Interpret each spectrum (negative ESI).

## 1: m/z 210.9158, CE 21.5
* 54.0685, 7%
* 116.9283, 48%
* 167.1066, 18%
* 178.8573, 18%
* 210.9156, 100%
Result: Likely inorganic or metal-containing ion. This scan alone may not settle the call. Estimated probability 0.78. Observed at 4.7 min.

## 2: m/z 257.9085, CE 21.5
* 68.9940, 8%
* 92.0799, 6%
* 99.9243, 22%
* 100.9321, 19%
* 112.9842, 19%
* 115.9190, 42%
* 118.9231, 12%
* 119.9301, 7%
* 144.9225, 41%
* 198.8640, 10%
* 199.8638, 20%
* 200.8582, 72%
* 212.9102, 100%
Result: Likely inorganic or metal-containing ion. Estimated probability 0.80. Observed at 4.7 min.

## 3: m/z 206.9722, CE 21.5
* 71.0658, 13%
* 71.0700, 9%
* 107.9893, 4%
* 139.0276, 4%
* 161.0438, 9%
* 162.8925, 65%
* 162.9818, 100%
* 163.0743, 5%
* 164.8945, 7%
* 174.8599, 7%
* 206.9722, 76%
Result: Likely inorganic or metal-containing ion. Estimated probability 0.80. The spectrum may be mixed. Observed at 4.7 min.

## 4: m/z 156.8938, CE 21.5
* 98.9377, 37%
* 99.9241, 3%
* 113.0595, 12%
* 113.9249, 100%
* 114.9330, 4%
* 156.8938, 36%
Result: Likely inorganic or metal-containing ion. Estimated probability 0.80. The spectrum may be mixed. Observed at 4.7 min.

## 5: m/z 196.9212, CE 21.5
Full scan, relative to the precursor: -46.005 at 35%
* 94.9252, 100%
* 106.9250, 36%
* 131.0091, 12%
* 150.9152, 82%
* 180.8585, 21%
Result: Likely inorganic or metal-containing ion. This scan alone may not settle the call. Estimated probability 0.78. Observed at 4.7 min.

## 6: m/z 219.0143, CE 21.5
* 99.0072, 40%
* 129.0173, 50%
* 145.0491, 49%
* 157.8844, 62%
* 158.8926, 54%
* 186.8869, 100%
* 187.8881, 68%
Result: Likely inorganic or metal-containing ion. Estimated probability 0.80. The spectrum may be mixed. Observed at 4.8 min.

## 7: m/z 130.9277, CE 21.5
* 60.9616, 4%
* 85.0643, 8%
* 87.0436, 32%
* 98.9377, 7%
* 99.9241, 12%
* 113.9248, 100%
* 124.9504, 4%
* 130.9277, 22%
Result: Likely inorganic or metal-containing ion. Estimated probability 0.80. The spectrum may be mixed. Observed at 4.8 min.

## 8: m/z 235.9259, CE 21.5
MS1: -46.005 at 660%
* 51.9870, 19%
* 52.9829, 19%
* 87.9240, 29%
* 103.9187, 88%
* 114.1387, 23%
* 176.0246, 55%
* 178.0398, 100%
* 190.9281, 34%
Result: Likely inorganic or metal-containing ion. Estimated probability 0.80. Observed at 4.8 min.

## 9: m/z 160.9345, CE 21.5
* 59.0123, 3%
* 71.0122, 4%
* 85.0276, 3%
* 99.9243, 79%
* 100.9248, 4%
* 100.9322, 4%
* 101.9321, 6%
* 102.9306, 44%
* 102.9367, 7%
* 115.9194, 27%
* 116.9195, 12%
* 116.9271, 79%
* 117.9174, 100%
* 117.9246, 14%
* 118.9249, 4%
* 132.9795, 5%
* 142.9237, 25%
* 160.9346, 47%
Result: Likely inorganic or metal-containing ion. Estimated probability 0.80. The spectrum may be mixed. Observed at 4.8 min.

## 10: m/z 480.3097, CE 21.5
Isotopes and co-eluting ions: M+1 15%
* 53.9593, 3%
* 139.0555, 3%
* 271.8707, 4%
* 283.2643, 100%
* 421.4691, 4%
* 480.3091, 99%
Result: A weak lead: LPE 18:0, C23H48NO7P, [M-H]-. Estimated probability 0.60. Observed at 4.8 min.
Fragment ions: 480.3091 C23H47NO7P- (precursor) | 283.2643 C18H35O2-

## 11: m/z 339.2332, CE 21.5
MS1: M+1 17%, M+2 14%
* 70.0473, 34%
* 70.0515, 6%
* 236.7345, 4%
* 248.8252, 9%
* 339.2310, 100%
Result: Ion formula C23H31O2-; adduct and structure open. This scan alone may not settle the call. Observed at 4.8 min.

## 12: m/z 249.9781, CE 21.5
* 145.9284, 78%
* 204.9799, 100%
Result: Likely inorganic or metal-containing ion. This scan alone may not settle the call. Estimated probability 0.78. The spectrum may be mixed. Observed at 4.8 min.

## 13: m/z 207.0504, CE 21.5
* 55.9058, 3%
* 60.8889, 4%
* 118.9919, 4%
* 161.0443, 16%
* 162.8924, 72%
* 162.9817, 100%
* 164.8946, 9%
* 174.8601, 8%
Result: Likely inorganic or metal-containing ion. Estimated probability 0.80. The spectrum may be mixed. Observed at 4.8 min.

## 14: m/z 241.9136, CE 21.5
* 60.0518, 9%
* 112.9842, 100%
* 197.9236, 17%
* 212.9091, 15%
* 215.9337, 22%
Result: Likely inorganic or metal-containing ion. Estimated probability 0.80. Observed at 4.8 min.

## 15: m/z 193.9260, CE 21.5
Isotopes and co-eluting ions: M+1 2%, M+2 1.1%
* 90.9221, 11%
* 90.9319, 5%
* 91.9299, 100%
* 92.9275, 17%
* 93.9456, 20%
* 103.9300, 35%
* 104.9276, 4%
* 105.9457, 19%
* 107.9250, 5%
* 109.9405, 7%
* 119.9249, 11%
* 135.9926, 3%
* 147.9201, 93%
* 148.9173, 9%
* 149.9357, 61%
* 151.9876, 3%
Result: Likely inorganic or metal-containing ion. Estimated probability 0.80. Observed at 4.8 min.

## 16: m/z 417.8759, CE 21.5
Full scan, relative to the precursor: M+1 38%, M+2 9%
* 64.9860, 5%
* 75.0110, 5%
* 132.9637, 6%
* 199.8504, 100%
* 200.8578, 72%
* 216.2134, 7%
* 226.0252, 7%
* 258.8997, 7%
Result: Likely inorganic or metal-containing ion. Estimated probability 0.80. Observed at 4.8 min.

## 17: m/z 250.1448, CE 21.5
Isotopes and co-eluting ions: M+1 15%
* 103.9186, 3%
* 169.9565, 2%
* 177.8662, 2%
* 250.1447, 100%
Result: Likely inorganic or metal-containing ion. This scan alone may not settle the call. Estimated probability 0.78. Observed at 4.8 min.

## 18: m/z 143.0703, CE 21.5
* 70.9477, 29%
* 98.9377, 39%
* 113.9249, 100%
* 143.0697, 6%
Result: Likely inorganic or metal-containing ion. Estimated probability 0.80. The spectrum may be mixed. Observed at 4.8 min.

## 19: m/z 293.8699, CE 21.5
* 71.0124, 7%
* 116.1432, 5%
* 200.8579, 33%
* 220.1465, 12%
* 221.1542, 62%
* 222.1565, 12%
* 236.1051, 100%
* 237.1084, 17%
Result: Likely inorganic or metal-containing ion. This scan alone may not settle the call. Estimated probability 0.78. The spectrum may be mixed. Observed at 4.8 min.

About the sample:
Organism: Solanum lycopersicum
Acquired on: Thermo Q Exactive Plus Orbitrap
This injection: material: roots; treatment: control (no waterlogging); extract: isopropanol/chloroform/methanol lipid extraction; strain: Moneymaker; method: C30 reversed phase, negative mode; chromatography: Reversed phase; Thermo Accucore C30 (150 x 2.1mm,2.6um)
Title: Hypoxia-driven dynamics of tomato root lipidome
